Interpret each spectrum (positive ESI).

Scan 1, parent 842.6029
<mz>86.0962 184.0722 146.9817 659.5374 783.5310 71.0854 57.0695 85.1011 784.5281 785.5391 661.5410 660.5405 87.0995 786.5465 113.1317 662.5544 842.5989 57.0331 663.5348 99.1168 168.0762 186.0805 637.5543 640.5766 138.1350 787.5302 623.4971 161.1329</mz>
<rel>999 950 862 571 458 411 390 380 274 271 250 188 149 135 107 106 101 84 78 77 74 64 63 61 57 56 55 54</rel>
Tentative composition C48H86NNaO7P+. Retention time: 7.8 min.
Annotated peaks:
57.0331 C3H5O+
57.0695 C4H9+
71.0854 C5H11+
85.1011 C6H13+
86.0962 C5H12N+
99.1168 C7H15+
113.1317 C8H17+
146.9817 C2H5NaO4P+
161.1329 C12H17+
783.5310 C45H77NaO7P+
784.5281 C44H76NNaO7P+
842.5989 C48H86NNaO7P+ precursor

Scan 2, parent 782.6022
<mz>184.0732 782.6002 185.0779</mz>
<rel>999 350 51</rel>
Tentative composition C45H85NO7P+. Retention time: 7.8 min.
Annotated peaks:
184.0732 C5H15NO4P+
782.6002 C45H85NO7P+ precursor

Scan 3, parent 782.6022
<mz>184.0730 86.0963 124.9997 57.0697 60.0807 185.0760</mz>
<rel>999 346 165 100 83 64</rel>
Tentative composition C45H85NO7P+. Retention time: 7.9 min.
Annotated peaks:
57.0697 C4H9+
60.0807 C3H10N+
86.0963 C5H12N+
124.9997 C2H6O4P+
184.0730 C5H15NO4P+

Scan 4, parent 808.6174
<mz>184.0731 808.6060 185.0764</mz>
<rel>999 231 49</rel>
Tentative composition C47H87NO7P+. Retention time: 7.9 min.
Annotated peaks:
184.0731 C5H15NO4P+

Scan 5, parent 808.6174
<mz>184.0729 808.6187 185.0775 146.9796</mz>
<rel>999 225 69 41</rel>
Tentative composition C47H87NO7P+. Retention time: 7.9 min.
Annotated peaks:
184.0729 C5H15NO4P+
808.6187 C47H87NO7P+ precursor

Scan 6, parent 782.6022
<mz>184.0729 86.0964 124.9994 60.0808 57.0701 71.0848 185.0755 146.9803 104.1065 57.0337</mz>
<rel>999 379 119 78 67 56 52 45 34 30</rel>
Tentative composition C45H85NO7P+. Retention time: 7.9 min.
Annotated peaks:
57.0701 C4H9+
60.0808 C3H10N+
71.0848 C5H11+
86.0964 C5H12N+
124.9994 C2H6O4P+
184.0729 C5H15NO4P+

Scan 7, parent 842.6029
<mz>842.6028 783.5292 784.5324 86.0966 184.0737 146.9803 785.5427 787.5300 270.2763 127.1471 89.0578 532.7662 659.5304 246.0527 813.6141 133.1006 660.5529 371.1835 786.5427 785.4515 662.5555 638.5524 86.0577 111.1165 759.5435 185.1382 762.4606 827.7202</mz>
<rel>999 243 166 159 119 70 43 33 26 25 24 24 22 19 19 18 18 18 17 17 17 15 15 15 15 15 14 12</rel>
Likely formula C48H86NO7P ([M+Na]+, ion C48H86NNaO7P+). Retention time: 8.0 min.
Annotated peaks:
86.0966 C5H12N+
111.1165 C8H15+
127.1471 C9H19+
133.1006 C10H13+
783.5292 C45H77NaO7P+
785.5427 C45H79NaO7P+
786.5427 C44H78NNaO7P+
842.6028 C48H86NNaO7P+ precursor

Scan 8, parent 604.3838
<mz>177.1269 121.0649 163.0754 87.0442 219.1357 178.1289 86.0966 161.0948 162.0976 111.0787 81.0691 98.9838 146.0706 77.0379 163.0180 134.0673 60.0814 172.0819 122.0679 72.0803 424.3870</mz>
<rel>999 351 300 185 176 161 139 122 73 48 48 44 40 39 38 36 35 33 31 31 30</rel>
Tentatively Cc1cc(CCC(=O)OCCOCCOCCOC(=O)CCc2cc(C)c(O)c(C(C)(C)C)c2)cc(C(C)(C)C)c1O (C34H50O8, [M+NH4]+). Retention time: 8.0 min.
Candidates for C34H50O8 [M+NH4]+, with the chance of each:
Cc1cc(CCC(=O)OCCOCCOCCOC(=O)CCc2cc(C)c(O)c(C(C)(C)C)c2)cc(C(C)(C)C)c1O (0.70)
Cc1cc(CCC(=O)OCCOCCOCCOC(=O)CCc2cc(C)c(O)c(C(C)(C)C)c2)cc(CC(C)C)c1O (0.03)
none of these (0.27)
Annotated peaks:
81.0691 C6H9+
87.0442 C4H7O2+
121.0649 C8H9O+
163.0754 C10H11O2+
177.1269 C12H17O+

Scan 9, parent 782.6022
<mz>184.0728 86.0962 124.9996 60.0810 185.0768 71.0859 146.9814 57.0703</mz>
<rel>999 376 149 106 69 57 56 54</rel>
Tentative composition C45H85NO7P+. Retention time: 8.1 min.
Annotated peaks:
57.0703 C4H9+
60.0810 C3H10N+
71.0859 C5H11+
86.0962 C5H12N+
124.9996 C2H6O4P+
184.0728 C5H15NO4P+

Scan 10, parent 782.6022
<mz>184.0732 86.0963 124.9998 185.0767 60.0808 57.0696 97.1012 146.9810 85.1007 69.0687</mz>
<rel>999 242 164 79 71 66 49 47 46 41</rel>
Tentative composition C45H85NO7P+. Retention time: 8.1 min.
Annotated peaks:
57.0696 C4H9+
60.0808 C3H10N+
85.1007 C6H13+
86.0963 C5H12N+
97.1012 C7H13+
124.9998 C2H6O4P+
184.0732 C5H15NO4P+

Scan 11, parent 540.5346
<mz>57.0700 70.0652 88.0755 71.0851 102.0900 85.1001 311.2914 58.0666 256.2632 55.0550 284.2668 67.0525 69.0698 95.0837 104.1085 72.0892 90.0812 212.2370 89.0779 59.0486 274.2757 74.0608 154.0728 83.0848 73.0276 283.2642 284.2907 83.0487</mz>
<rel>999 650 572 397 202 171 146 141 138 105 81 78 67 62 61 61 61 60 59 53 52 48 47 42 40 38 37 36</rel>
Tentative composition C34H70NO3+. A better scan would help confirm this. Retention time: 8.1 min.
Annotated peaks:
55.0550 C4H7+
57.0700 C4H9+
59.0486 C3H7O+
69.0698 C5H9+
70.0652 C4H8N+
71.0851 C5H11+
73.0276 C3H5O2+
74.0608 C3H8NO+
83.0848 C6H11+
88.0755 C4H10NO+
212.2370 C14H30N+
256.2632 C16H34NO+

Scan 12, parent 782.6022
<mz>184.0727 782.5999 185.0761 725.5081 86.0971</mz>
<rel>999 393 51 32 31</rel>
Tentative composition C45H85NO7P+. Retention time: 8.1 min.
Annotated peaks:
184.0727 C5H15NO4P+
782.5999 C45H85NO7P+ precursor

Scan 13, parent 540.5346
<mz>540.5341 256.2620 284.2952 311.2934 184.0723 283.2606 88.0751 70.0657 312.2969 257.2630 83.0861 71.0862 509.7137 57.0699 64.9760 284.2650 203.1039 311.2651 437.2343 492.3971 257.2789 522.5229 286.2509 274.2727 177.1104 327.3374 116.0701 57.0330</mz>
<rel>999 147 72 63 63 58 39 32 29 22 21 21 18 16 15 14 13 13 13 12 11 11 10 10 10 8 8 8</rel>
Tentative formulas, best first: C34H70NO3+ (score 0.93, explains 49%). Top candidate: [M+H]+ of C34H69NO3. Assuming C34H70NO3+: assigned ions: 522.5229 C34H68NO2+, 311.2934 C20H39O2+, 284.2952 C18H38NO+, 274.2727 C16H36NO2+, 256.2620 C16H34NO+, 116.0701 C5H10NO2+, 88.0751 C4H10NO+, 83.0861 C6H11+, 71.0862 C5H11+, 70.0657 C4H8N+, 57.0699 C4H9+, 57.0330 C3H5O+. Retention time: 8.1 min.

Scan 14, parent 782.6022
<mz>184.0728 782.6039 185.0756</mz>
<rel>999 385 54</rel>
Tentative composition C45H85NO7P+. Retention time: 8.1 min.
Annotated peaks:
184.0728 C5H15NO4P+
782.6039 C45H85NO7P+ precursor

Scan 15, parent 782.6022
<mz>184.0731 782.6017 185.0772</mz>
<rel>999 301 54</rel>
Tentative composition C45H85NO7P+. This ion alone may not settle the call. Retention time: 8.1 min.
Annotated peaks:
184.0731 C5H15NO4P+
782.6017 C45H85NO7P+ precursor

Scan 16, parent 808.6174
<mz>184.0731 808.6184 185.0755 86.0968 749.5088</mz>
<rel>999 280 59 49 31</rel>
Tentative composition C47H87NO7P+. Retention time: 8.2 min.
Annotated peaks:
86.0968 C5H12N+
184.0731 C5H15NO4P+
808.6184 C47H87NO7P+ precursor

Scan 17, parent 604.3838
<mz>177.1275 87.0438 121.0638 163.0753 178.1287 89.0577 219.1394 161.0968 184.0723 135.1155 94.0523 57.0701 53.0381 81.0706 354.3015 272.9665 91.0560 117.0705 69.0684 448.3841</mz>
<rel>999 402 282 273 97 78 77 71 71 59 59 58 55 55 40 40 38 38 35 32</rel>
Tentatively Cc1cc(CCC(=O)OCCOCCOCCOC(=O)CCc2cc(C)c(O)c(C(C)(C)C)c2)cc(C(C)(C)C)c1O (C34H50O8, [M+NH4]+). Retention time: 8.2 min.
Candidates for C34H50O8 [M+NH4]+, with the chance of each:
Cc1cc(CCC(=O)OCCOCCOCCOC(=O)CCc2cc(C)c(O)c(C(C)(C)C)c2)cc(C(C)(C)C)c1O (0.69)
Cc1cc(CCC(=O)OCCOCCOCCOC(=O)CCc2cc(C)c(O)c(C(C)(C)C)c2)cc(CC(C)C)c1O (0.03)
none of these (0.28)
Annotated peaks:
53.0381 C4H5+
57.0701 C4H9+
81.0706 C6H9+
87.0438 C4H7O2+
121.0638 C8H9O+
161.0968 C11H13O+
163.0753 C10H11O2+
177.1275 C12H17O+

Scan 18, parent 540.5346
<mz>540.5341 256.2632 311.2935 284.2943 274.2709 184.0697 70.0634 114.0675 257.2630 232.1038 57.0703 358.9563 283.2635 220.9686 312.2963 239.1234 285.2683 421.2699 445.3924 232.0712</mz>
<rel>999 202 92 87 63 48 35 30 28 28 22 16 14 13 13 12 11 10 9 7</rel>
The ion is C34H70NO3+. A better scan would help confirm this. Retention time: 8.2 min.
Candidates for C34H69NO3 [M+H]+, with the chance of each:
2-[dodecyl(2-hydroxyethyl)amino]ethyl octadecanoate, CCCCCCCCCCCCCCCCCC(=O)OCCN(CCO)CCCCCCCCCCCC (0.04)
N-[(2S,3S,5S)-3,5-dihydroxyoctadecan-2-yl]hexadecanamide, CCCCCCCCCCCCCCCC(=O)NC(C)C(O)CC(O)CCCCCCCCCCCCC (0.04)
none of these (0.92)
Annotated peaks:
57.0703 C4H9+
256.2632 C16H34NO+
283.2635 C18H35O2+
284.2943 C18H38NO+
311.2935 C20H39O2+
540.5341 C34H70NO3+ precursor

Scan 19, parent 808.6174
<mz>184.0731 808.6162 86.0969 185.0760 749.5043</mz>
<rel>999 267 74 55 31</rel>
Tentative composition C47H87NO7P+. Class: Glycerophospholipids. Retention time: 8.2 min.
Annotated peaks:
86.0969 C5H12N+
184.0731 C5H15NO4P+
808.6162 C47H87NO7P+ precursor

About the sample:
MS platform: 6545 Q-TOF LC/MS
Method: Agilent 6545 Q-TOF LC/MS
Run type: blank
Data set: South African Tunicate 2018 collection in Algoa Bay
